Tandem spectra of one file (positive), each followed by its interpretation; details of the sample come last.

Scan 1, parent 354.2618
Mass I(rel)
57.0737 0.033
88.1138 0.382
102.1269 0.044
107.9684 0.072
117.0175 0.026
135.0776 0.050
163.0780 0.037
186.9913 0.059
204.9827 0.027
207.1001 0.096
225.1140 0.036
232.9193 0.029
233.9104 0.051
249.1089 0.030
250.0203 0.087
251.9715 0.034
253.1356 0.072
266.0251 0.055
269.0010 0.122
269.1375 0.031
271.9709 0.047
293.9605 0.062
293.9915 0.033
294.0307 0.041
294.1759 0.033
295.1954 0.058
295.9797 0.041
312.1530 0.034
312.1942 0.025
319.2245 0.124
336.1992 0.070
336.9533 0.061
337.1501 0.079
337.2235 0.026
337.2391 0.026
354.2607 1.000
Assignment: Precursor loses H2O + NH3 to 319.2245. Small ions: 102.1269 C6H16N+. No confident formula. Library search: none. Elutes at 13.9 min.

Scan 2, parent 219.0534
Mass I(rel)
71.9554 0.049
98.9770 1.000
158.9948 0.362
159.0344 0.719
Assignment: Likely metal adduct ion. Elutes at 11.6 min.

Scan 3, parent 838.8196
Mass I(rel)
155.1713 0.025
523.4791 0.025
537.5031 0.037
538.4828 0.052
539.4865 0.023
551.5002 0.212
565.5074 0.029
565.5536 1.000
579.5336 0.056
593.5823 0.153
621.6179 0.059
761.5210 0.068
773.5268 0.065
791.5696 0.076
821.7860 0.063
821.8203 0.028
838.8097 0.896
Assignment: No confident formula. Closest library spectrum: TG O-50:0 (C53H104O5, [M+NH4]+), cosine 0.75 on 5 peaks; too weak to name it. Elutes at 11.2 min.

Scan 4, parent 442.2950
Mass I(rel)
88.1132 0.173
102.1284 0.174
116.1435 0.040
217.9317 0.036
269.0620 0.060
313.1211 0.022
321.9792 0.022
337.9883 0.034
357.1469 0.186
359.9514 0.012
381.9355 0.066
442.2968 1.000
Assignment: Small ions: 116.1435 C7H18N+, 102.1284 C6H16N+. No confident formula. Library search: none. Elutes at 15.7 min.

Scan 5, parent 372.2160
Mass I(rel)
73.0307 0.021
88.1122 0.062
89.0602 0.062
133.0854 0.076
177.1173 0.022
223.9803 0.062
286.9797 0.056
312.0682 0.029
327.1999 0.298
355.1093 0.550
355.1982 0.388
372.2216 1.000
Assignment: Small ions: 89.0602 C4H9O2+, 88.1122 C5H14N+. No confident formula. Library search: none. Elutes at 13.2 min.

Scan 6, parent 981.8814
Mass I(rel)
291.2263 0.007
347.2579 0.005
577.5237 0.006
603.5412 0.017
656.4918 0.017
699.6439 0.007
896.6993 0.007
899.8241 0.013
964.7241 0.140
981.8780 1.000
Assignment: Composition C62H118NaO6+; not identified further. Another ion of the same compound would help confirm this. Elutes at 11.7 min.

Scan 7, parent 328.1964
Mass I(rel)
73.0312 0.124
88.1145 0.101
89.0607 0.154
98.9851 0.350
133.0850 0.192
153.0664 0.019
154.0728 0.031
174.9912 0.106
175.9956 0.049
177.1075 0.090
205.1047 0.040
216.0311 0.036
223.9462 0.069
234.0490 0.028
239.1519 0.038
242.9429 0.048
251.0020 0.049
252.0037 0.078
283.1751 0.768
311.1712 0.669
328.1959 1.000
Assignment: Precursor loses NH3 to 311.1712, CH3NO to 283.1751. No confident formula. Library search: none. Elutes at 12.7 min.

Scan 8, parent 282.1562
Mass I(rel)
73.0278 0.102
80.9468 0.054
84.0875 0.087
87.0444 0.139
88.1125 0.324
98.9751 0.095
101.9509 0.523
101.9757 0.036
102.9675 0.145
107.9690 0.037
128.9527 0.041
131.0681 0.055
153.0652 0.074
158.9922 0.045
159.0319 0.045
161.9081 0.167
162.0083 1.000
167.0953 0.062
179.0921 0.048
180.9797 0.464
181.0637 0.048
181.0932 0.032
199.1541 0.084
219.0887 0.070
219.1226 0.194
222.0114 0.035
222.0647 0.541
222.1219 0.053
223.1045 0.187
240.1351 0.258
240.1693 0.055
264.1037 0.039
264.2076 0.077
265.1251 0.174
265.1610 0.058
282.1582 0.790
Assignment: Small ions: 88.1125 C5H14N+, 87.0444 C4H7O2+, 73.0278 C3H5O2+. No confident formula. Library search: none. Elutes at 16.7 min.

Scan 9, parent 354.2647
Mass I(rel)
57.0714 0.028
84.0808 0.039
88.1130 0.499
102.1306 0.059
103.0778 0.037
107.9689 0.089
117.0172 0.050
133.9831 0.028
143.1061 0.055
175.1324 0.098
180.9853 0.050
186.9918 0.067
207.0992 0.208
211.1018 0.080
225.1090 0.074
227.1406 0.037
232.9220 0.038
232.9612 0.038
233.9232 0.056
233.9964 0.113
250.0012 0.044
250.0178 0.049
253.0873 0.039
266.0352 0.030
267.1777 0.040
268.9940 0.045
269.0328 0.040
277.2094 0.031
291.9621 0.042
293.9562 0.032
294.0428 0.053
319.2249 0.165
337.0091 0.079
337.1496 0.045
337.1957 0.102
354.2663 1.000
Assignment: Small ions: 88.1130 C5H14N+, 84.0808 C5H10N+. No confident formula. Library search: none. Elutes at 16.3 min.

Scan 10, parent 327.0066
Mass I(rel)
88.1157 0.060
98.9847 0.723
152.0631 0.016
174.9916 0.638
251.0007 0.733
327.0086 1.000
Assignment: Best ion formula, uncertain: C9H19Cl3O4P+. Elutes at 17.2 min.

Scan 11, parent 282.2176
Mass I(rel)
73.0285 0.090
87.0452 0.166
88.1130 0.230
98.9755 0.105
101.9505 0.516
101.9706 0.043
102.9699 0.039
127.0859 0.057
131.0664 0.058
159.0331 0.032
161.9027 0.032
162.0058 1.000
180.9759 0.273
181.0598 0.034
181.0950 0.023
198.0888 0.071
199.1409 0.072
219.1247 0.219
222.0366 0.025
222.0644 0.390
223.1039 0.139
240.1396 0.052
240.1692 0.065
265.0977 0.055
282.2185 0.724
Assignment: Small ions: 88.1130 C5H14N+, 73.0285 C3H5O2+. No confident formula. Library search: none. Elutes at 16.0 min.

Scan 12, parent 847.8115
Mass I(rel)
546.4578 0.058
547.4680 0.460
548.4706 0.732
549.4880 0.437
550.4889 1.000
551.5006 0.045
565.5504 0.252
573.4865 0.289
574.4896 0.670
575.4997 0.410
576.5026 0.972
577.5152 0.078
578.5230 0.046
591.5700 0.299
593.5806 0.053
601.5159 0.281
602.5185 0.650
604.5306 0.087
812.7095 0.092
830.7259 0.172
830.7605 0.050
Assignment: Composition C55H107O5+; not identified further. Another ion of the same compound would help confirm this. Elutes at 11.2 min.

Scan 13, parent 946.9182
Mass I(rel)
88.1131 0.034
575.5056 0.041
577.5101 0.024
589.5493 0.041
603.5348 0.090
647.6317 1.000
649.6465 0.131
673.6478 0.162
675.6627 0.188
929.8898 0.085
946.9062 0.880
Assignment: No confident formula. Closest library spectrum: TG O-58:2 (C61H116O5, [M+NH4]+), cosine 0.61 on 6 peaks; too weak to name it. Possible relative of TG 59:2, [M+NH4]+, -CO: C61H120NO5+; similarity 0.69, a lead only. Elutes at 11.8 min.

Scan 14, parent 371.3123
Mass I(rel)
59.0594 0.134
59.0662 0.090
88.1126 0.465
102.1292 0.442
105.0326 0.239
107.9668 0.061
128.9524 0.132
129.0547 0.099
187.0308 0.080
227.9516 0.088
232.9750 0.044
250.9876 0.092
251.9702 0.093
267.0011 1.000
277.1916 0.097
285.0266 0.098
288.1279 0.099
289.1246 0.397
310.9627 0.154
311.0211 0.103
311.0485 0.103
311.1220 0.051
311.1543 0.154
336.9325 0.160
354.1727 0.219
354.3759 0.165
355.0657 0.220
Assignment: Small ions: 129.0547 C6H9O3+, 88.1126 C5H14N+. No confident formula. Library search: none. Elutes at 13.3 min.

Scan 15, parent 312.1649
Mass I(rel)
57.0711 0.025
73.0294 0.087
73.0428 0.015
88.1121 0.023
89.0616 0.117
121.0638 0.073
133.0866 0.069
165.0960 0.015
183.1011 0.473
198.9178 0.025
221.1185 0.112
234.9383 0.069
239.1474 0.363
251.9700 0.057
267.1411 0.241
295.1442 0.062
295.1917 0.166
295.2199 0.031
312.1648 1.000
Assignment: Small ions: 133.0866 C6H13O3+, 73.0294 C3H5O2+. No confident formula. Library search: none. Elutes at 14.5 min.

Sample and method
Run type: pooled QC
Method: QTOF positive mode
Data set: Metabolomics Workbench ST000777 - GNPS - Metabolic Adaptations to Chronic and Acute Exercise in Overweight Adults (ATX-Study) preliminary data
